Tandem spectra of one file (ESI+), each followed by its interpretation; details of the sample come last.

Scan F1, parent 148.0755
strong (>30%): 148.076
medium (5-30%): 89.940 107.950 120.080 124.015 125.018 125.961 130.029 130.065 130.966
C9H10NO+; most likely C9H9NO as [M+H]+. No structure assigned. It comes off at 0.9 min.

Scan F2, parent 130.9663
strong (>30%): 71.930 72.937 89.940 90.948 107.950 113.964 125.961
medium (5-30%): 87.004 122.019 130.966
Reads as iron adduct ion (FeC2H5NO2+). Confidence 0.97. It comes off at 1.1 min.

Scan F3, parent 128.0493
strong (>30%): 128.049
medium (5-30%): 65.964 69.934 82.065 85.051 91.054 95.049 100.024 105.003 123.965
Tentative composition C9H6N+. This ion alone may not settle the call. It comes off at 1.1 min.

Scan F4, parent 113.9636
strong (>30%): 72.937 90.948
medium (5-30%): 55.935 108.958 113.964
Likely inorganic or metal-containing ion. Confidence 0.80. It comes off at 1.1 min.

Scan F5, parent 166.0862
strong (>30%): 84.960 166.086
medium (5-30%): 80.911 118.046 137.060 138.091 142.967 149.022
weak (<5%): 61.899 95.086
Ion formula C9H12NO2+; adduct and structure open. This scan alone may not settle the call. It comes off at 1.1 min.

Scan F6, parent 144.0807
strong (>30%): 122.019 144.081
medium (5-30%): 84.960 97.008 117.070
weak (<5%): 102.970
Tentative composition C10H10N+. May be an in-source fragment. Much of the strong signal is not assigned to this ion. It comes off at 1.1 min.

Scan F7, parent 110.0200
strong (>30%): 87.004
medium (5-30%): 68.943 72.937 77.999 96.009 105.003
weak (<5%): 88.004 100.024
Reads as magnesium adduct ion (MgC2H4N3O+). Confidence 0.92. It comes off at 1.3 min.

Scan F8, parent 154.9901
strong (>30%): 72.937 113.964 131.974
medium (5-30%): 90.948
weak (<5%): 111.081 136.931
Likely inorganic or metal-containing ion. Confidence 0.80. It comes off at 1.4 min.

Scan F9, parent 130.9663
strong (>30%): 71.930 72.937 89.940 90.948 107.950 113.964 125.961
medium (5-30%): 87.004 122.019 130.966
Likely inorganic or metal-containing ion. Confidence 0.80. It comes off at 1.6 min.

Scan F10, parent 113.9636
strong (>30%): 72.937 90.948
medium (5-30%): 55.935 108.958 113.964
Likely inorganic or metal-containing ion. Confidence 0.80. It comes off at 1.6 min.

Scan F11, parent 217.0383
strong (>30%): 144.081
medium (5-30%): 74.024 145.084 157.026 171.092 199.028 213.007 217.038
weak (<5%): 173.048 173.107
Precursor loses H2O to 199.028. Fragments with one fitting formula: 74.024 C2H4NO2+. It comes off at 1.6 min.

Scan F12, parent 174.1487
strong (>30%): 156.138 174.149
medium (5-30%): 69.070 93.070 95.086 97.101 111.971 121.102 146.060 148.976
Tentatively 9-aminononanoic acid, NCCCCCCCCC(=O)O (C9H19NO2, [M+H]+). Confidence 0.65. It comes off at 1.7 min.
Structure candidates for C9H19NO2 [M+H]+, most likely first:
- 9-aminononanoic acid, NCCCCCCCCC(=O)O, p=65%
- something else, p=35%
Peaks:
- m/z 69.070 C5H9+ (loss of C4H11NO2)
- m/z 93.070 C7H9+ (loss of C2H11NO2)
- m/z 95.086 C7H11+ (loss of C2H9NO2)
- m/z 97.101 C7H13+ (loss of C2H7NO2)
- m/z 121.102 C9H13+ (loss of 2 H2O + NH3)
- m/z 156.138 C9H18NO+ (loss of H2O)
- m/z 174.149 C9H20NO2+ (precursor)

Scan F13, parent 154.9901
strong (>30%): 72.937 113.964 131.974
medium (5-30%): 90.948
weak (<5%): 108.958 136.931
Likely inorganic or metal-containing ion. Confidence 0.80. It comes off at 1.9 min.

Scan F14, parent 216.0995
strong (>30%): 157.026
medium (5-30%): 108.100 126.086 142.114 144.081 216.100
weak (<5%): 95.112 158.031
C11H15NNaO2+; most likely C11H15NO2 as [M+Na]+. No structure assigned. Confidence 0.74. It comes off at 1.9 min.
Peaks:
- m/z 144.081 C10H10N+ (loss of CH5NaO2)
- m/z 157.026 C8H6NaO2+ (loss of C3H9N)
- m/z 216.100 C11H15NNaO2+ (precursor)

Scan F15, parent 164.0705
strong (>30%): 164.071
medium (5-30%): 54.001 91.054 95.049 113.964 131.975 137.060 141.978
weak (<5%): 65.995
Ion formula C9H10NO2+; adduct and structure open. This scan alone may not settle the call. It comes off at 1.9 min.

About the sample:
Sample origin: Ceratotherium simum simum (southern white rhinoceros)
MS platform: Q Exactive
Extract: methanol-water (1:1)
Sex: female
Setting: zoo
Health: healthy
Method: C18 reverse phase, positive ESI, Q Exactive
Latitude and longitude as deposited: 32.88 N, 117.23 W
Material: feces
Data set: SD Zoo - Rhino fecal samples 2019
